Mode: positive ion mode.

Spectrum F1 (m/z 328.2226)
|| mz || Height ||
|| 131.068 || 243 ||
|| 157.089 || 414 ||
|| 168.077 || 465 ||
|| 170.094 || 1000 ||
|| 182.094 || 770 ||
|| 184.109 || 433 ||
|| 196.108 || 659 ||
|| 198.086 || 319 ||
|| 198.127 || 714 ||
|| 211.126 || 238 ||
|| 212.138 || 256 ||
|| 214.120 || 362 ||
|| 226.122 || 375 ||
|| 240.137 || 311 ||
Tentative formulas, best first: C16H30N3O4+ (score 0.11, explains 87%). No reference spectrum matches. RT 2.0 min.

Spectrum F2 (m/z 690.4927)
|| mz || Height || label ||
|| 57.069 || 259 || C4H9+ ||
|| 69.072 || 36 ||  ||
|| 71.086 || 216 || C5H11+ ||
|| 72.087 || 72 ||  ||
|| 73.064 || 59 || C4H9O+ ||
|| 85.101 || 111 || C6H13+ ||
|| 87.043 || 69 || C4H7O2+ ||
|| 88.049 || 43 ||  ||
|| 89.059 || 1000 || C4H9O2+ ||
|| 133.084 || 307 || C6H13O3+ ||
|| 134.092 || 29 ||  ||
|| 177.110 || 39 ||  ||
|| 357.151 || 35 ||  ||
|| 579.339 || 50 ||  ||
[M+NH4]+ of C33H68O13; best candidate, uncertain: CCCCCCCCCOCCOCCOCCOCCOCCOCCOCCOCCOCCOCCOCCOCCO. Likely class: Organooxygen compounds. Confidence 0.51. RT 2.2 min.
Chance of each structure for C33H68O13 [M+NH4]+: CCCCCCCCCOCCOCCOCCOCCOCCOCCOCCOCCOCCOCCOCCOCCO, p=51%; other, p=49%

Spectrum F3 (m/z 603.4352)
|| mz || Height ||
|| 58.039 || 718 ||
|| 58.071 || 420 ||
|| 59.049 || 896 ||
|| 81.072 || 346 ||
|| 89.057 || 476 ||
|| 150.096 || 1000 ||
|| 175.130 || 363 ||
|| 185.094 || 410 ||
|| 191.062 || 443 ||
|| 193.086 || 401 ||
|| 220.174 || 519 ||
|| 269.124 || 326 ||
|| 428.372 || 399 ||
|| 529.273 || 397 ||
Small ions: 59.049 C3H7O+. No confident formula. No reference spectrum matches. RT 2.9 min.

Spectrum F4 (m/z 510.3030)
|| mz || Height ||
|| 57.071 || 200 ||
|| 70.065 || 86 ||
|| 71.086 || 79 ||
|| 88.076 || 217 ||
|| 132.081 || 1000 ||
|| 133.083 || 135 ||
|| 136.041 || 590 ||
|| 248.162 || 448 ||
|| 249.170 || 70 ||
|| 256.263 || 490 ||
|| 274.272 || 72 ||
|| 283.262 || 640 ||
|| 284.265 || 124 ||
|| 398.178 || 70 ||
Small ions: 132.081 C9H10N+, 88.076 C4H10NO+, 71.086 C5H11+, 70.065 C4H8N+, 57.071 C4H9+. No confident formula. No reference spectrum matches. RT 3.4 min.

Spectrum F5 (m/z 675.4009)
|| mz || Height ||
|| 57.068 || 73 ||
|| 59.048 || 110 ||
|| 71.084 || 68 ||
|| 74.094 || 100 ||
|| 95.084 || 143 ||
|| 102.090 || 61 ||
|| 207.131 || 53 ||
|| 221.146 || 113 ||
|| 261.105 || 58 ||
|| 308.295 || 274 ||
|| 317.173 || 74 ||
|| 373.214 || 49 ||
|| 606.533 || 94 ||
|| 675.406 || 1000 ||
Small ions: 71.084 C5H11+, 59.048 C3H7O+, 57.068 C4H9+. No confident formula. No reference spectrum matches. RT 3.5 min.

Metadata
Organism: Antarctic bacteria
Acquired on: Agilent QTOF
Preparation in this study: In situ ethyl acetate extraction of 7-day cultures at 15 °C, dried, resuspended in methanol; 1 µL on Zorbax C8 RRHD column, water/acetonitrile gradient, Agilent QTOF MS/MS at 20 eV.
Treatment: sodium nitroprusside (SNP)
Study: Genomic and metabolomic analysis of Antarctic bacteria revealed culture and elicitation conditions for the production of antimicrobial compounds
